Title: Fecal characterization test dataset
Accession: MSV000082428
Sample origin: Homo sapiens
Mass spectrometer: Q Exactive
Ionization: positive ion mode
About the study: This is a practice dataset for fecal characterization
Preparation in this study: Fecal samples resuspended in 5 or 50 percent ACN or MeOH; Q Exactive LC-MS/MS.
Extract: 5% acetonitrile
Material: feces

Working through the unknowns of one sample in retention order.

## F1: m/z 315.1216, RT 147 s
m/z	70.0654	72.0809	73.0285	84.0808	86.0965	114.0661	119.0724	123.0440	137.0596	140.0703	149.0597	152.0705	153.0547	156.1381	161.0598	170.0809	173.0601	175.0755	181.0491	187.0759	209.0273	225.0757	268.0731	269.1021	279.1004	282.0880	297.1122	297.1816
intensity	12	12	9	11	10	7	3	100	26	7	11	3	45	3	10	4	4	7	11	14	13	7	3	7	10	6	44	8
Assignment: Mass differences fit H2O to 297.1122. Low-mass fragments fit 153.0547 C8H9O3+, 140.0703 C7H10NO2+, 123.0440 C7H7O2+, 114.0661 C4H8N3O+, 86.0965 C5H12N+, 84.0808 C5H10N+, 73.0285 C3H5O2+, 72.0809 C4H10N+, 70.0654 C4H8N+. Formula candidates: C13H20ClN4O3+ (89% of fragment height).

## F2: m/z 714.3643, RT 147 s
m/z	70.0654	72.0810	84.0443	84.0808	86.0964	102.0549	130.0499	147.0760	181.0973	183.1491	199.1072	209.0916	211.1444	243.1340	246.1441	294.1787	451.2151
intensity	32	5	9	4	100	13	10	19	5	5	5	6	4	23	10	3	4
label	C4H8N+	C4H10N+	C4H6NO+	C5H10N+	C5H12N+	C4H8NO2+	C5H8NO3+	C5H11N2O3+	C9H13N2O2+	C10H19N2O+	C9H15N2O3+	C10H13N2O3+	C11H19N2O2+	C11H19N2O4+	C10H20N3O4+	-	C16H31N6O9+
Assignment: C31H52N7O12+; most likely C31H51N7O12 as [M+H]+. No structure assigned. Class: Polypeptides.

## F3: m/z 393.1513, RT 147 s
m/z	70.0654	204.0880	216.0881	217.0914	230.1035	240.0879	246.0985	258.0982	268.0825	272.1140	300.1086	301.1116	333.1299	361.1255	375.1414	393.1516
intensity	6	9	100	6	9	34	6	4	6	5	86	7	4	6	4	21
label	C4H8N+	C9H10N5O+	C10H10N5O+	-	C11H12N5O+	C12H10N5O+	C11H12N5O2+	-	-	C13H14N5O2+	C14H14N5O3+ loss of C2H7NO3	-	-	C15H17N6O5+ loss of CH4O	-	C16H21N6O6+ (precursor)
Assignment: [M+H]+ of C16H20N6O6; best candidate, uncertain: COC(=O)NC(C(=O)OC)C(O)Cc1c(C)nc2n(C)c3nc[nH]c3c(=O)n12. Class: Carboxylic acids and derivatives.
Structure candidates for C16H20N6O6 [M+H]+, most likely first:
- COC(=O)NC(C(=O)OC)C(O)Cc1c(C)nc2n(C)c3nc[nH]c3c(=O)n12 0.67
- COC(=O)NC(CC(O)c1c(C)nc2n(C)c3nc[nH]c3c(=O)n12)C(=O)OC (in silico) 0.03
- other 0.30

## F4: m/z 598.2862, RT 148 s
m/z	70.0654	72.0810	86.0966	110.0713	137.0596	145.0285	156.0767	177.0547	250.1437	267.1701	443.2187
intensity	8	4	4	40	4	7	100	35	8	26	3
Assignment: Low-mass fragments fit 156.0767 C6H10N3O2+, 110.0713 C5H8N3+, 70.0654 C4H8N+. Possible markers: 110.0713 (histidine immonium). Formula candidates: C30H40N5O8+ (85% of fragment height).

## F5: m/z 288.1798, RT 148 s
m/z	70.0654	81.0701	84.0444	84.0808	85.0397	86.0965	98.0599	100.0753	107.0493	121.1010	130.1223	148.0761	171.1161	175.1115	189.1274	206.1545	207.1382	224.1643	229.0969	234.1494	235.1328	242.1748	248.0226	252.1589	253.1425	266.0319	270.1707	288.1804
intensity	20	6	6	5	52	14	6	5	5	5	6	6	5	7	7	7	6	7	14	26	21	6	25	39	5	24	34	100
label	C4H8N+	C6H9+	C4H6NO+	C5H10N+	-	C5H12N+	C5H8NO+	C5H10NO+	C7H7O+	C9H13+	C7H16NO+	C9H10NO+	C13H15+	C12H15O+	C13H17O+ loss of CH9NO4	C13H20NO+ loss of CH6O4	C13H19O2+ loss of CH7NO3	C13H22NO2+ loss of CH2O2 + H2O	-	C14H20NO2+ loss of 3 H2O	C14H19O3+ loss of 2 H2O + NH3	C13H24NO3+ loss of CH2O2	-	C14H22NO3+ loss of 2 H2O	C14H21O4+ loss of H2O + NH3	-	C14H24NO4+ loss of H2O	C14H26NO5+ (precursor)
Assignment: Best ion formula, uncertain: C14H26NO5+.

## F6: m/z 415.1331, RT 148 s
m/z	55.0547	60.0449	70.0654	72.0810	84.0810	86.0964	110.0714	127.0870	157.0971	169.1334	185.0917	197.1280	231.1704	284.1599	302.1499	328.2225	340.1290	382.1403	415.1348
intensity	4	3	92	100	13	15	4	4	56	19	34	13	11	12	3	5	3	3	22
label	-	-	C4H8N+	C4H10N+	C5H10N+	C5H12N+	C5H8N3+	-	C7H13N2O2+	C9H17N2O+	C8H13N2O3+	C10H17N2O2+	-	-	-	-	-	-	C16H20N6NaO6+ (precursor)
Assignment: [M+Na]+ of C16H20N6O6; best candidate, uncertain: COC(=O)NC(C(=O)OC)C(O)Cc1c(C)nc2n(C)c3nc[nH]c3c(=O)n12. This ion alone may not settle the call.

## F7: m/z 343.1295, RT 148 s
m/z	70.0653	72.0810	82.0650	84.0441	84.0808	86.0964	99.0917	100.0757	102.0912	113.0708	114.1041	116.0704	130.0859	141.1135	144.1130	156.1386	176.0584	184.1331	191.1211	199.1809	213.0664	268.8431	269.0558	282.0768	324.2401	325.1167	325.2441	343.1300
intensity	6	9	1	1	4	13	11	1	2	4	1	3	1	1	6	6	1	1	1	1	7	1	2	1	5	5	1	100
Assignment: Low-mass fragments fit 144.1130 C6H14N3O+, 141.1135 C6H13N4+, 130.0859 C6H12NO2+, 116.0704 C5H10NO2+, 113.0708 C5H9N2O+, 102.0912 C5H12NO+, 100.0757 C5H10NO+, 99.0917 C5H11N2+, 86.0964 C5H12N+, 84.0808 C5H10N+, 84.0441 C4H6NO+, 82.0650 C5H8N+, 72.0810 C4H10N+, 70.0653 C4H8N+. Possible markers: 86.0964 (leucine or isoleucine immonium), 84.0808 (lysine or pipecolate immonium), 70.0653 (proline immonium). Formula candidates: C18H19N2O5+ (75% of fragment height).

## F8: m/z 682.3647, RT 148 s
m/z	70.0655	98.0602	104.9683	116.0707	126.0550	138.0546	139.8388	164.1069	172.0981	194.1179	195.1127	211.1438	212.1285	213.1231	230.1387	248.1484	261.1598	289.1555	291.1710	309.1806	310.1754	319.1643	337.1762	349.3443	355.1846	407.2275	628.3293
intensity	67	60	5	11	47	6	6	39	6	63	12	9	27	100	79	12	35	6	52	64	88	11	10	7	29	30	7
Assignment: Low-mass fragments fit 164.1069 C10H14NO+, 138.0546 C7H8NO2+, 126.0550 C6H8NO2+, 116.0707 C5H10NO2+, 98.0602 C5H8NO+, 70.0655 C4H8N+. Possible markers: 70.0655 (proline immonium).

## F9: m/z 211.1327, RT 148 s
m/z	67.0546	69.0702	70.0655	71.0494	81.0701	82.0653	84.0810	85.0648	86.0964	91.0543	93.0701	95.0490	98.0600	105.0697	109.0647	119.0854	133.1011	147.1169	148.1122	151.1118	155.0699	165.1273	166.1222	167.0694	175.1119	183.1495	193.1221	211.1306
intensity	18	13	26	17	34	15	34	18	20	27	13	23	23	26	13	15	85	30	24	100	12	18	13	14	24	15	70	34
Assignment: Mass differences fit H2O to 193.1221, 2 H2O to 175.1119, C2H4O2 to 151.1118, CH2O2 + H2O to 147.1169. Low-mass fragments fit 165.1273 C11H17O+, 155.0699 C8H11O3+, 151.1118 C10H15O+, 148.1122 C10H14N+, 147.1169 C11H15+, 133.1011 C10H13+, 119.0854 C9H11+, 109.0647 C7H9O+, 105.0697 C8H9+, 95.0490 C6H7O+, 93.0701 C7H9+, 91.0543 C7H7+, 86.0964 C5H12N+, 85.0648 C5H9O+, 81.0701 C6H9+, 71.0494 C4H7O+, 69.0702 C5H9+, 67.0546 C5H7+. Possible markers: 91.0543 (benzyl or tropylium), 86.0964 (leucine or isoleucine immonium).

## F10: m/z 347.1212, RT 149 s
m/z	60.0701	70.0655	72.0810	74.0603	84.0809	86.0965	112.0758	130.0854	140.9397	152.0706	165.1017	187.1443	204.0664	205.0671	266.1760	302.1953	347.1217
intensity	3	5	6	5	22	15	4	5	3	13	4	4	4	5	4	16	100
label	-	C4H8N+	C4H10N+	C3H8NO+	C5H10N+	C5H12N+	C6H10NO+	C6H12NO2+	-	C8H10NO2+	C9H13N2O+	-	C11H10NO3+	-	-	-	C15H20N2NaO6+ (precursor)
Assignment: [M+Na]+ of C15H20N2O6, probably Quinoxalinedione + 2Methyl +, Cc1cc2[nH]c(=O)c(=O)n(CC(O)C(O)C(O)CO)c2cc1C. Class: Diazanaphthalenes. This ion alone may not settle the call.

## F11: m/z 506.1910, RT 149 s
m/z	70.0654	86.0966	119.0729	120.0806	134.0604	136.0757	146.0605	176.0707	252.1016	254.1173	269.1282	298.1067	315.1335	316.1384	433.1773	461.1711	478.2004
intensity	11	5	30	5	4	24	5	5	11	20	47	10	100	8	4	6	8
label	C4H8N+	C5H12N+	C8H9N+•	C8H10N+	-	C8H10NO+	C9H8NO+	C10H10NO2+	C16H14NO2+	C16H16NO2+	C16H17N2O2+	C17H16NO4+	C17H19N2O4+	-	-	C26H25N2O6+ loss of CH3NO	-
Assignment: Best ion formula, uncertain: C27H28N3O7+. Class: Carboxylic acids and derivatives.
Structure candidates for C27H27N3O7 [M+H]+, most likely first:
- NC1Cc2ccc(O)c(c2)Oc2ccc(cc2)CC(C(=O)O)NC(=O)C(Cc2ccc(O)cc2)NC1=O (in silico) 0.12
- other 0.88

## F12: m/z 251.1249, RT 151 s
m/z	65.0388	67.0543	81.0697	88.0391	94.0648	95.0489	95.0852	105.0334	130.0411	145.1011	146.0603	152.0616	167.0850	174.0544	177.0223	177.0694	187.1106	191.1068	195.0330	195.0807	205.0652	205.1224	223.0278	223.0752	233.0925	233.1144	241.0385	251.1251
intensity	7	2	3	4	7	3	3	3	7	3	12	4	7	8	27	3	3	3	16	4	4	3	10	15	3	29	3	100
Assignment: Best ion formula, uncertain: C12H20NaO4+.

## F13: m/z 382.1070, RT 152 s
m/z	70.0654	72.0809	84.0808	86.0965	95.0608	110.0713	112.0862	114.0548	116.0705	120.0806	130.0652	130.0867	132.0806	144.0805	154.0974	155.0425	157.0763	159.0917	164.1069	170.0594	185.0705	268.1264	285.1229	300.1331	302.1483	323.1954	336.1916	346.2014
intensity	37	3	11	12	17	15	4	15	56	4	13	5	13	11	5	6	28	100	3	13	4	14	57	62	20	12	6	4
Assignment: Low-mass fragments fit 159.0917 C10H11N2+, 157.0763 C10H9N2+, 144.0805 C10H10N+, 132.0806 C9H10N+, 130.0867 C6H12NO2+, 130.0652 C9H8N+, 116.0705 C5H10NO2+, 114.0548 C5H8NO2+, 110.0713 C5H8N3+, 95.0608 C5H7N2+, 86.0965 C5H12N+, 84.0808 C5H10N+, 70.0654 C4H8N+. Possible markers: 159.0917 (tryptophan immonium), 110.0713 (histidine immonium), 70.0654 (proline immonium). Formula candidates: C16H20N3O6S+ (85% of fragment height).

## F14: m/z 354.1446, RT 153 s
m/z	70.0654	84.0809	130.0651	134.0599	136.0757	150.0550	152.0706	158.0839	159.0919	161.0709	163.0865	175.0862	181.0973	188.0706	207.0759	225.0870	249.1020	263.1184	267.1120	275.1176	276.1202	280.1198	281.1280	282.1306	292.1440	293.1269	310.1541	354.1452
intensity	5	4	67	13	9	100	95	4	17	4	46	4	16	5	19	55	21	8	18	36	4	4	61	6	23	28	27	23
label	C4H8N+	C5H10N+	C9H8N+	C8H8NO+	C8H10NO+	C8H8NO2+	C8H10NO2+	-	C10H11N2+	-	C9H11N2O+	C10H11N2O+	C9H13N2O2+	C11H10NO2+	C10H11N2O3+	C10H13N2O4+	C16H13N2O+	C17H15N2O+ loss of C2H5NO3	C16H15N2O2+ loss of C3H5NO2	C18H15N2O+ loss of CH5NO3	-	-	C17H17N2O2+ loss of C2H3NO2	-	C18H18N3O+ loss of CH2O3	-	C18H20N3O2+ loss of CO2	C19H20N3O4+ (precursor)
Assignment: C19H20N3O4+; most likely C19H19N3O4 as [M+H]+. No structure assigned.
Structure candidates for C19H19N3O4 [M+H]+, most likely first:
- Cc1ncc(CO)c(C2NC(C(=O)O)Cc3c2[nH]c2ccccc32)c1O 0.46
- Cc1ncc(CO)c(C=NC(Cc2c[nH]c3ccccc23)C(=O)O)c1O 0.09
- O=C(O)C1=CC(=CC=NC(Cc2c[nH]c3ccccc23)C(=O)O)CCN1 0.03
- other 0.42

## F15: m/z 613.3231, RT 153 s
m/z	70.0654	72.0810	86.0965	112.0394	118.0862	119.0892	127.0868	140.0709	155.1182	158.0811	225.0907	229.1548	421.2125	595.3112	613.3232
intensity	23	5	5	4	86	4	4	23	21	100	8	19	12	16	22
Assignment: Low-mass fragments fit 158.0811 C7H12NO3+, 155.1182 C8H15N2O+, 140.0709 C7H10NO2+, 118.0862 C5H12NO2+, 86.0965 C5H12N+, 70.0654 C4H8N+. Possible markers: 70.0654 (proline immonium). Formula candidates: C32H45N4O8+ (90% of fragment height).

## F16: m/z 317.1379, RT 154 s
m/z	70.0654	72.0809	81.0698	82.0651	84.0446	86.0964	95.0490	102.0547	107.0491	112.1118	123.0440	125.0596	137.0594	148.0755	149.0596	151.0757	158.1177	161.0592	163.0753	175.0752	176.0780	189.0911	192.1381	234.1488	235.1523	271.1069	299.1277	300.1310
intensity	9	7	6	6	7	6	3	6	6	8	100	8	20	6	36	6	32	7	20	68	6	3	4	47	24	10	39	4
label	-	-	C6H9+	-	-	-	-	-	C7H7O+	-	C7H7O2+	C7H9O2+	C8H9O2+	-	C9H9O2+	C9H11O2+	-	C10H9O2+	C10H11O2+	C11H11O2+	-	-	-	-	-	-	C18H19O4+ loss of H2O	-
Assignment: The ion is C18H21O5+. This scan alone may not settle the call.

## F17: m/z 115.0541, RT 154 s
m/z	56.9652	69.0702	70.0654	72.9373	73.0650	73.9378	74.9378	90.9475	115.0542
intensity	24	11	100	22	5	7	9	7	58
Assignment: Unassigned.

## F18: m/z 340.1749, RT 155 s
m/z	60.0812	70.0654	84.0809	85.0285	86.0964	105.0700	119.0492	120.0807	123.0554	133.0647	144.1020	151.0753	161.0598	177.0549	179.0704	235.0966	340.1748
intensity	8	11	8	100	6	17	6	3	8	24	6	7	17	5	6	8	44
label	C3H10N+	C4H8N+	C5H10N+	C4H5O2+	C5H12N+	C8H9+	C8H7O+	-	-	C9H9O+	C7H14NO2+	C9H11O2+	C10H9O2+	C10H9O3+	C10H11O3+	C13H15O4+	C17H26NO6+ (precursor)
Assignment: Tentatively the lipid CAR 10:4;O2 (C17H25NO6, [M+H]+).

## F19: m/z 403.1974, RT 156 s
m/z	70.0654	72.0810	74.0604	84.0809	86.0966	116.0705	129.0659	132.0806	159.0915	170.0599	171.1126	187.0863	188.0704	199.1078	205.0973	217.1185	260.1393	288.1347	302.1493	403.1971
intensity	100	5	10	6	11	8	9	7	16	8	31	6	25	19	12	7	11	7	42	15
label	C4H8N+	C4H10N+	C3H8NO+	C5H10N+	C5H12N+	C5H10NO2+	C5H9N2O2+	C9H10N+	C10H11N2+	C11H8NO+	C8H15N2O2+	C11H11N2O+	C11H10NO2+	C9H15N2O3+	C11H13N2O2+	C9H17N2O4+	C14H18N3O2+	C15H18N3O3+	C16H20N3O3+	C20H27N4O5+ (precursor)
Assignment: [M+H]+ of C20H26N4O5; a weak lead is CC(O)C(N)C(=O)NC(Cc1c[nH]c2ccccc12)C(=O)N1CCCC1C(=O)O or something close to it. Class: Carboxylic acids and derivatives.
Structure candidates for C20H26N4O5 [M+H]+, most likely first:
- CC(O)C(N)C(=O)NC(Cc1c[nH]c2ccccc12)C(=O)N1CCCC1C(=O)O 0.35
- CC(O)C(N)C(=O)N1CCCC1C(=O)NC(Cc1c[nH]c2ccccc12)C(=O)O 0.04
- other 0.61
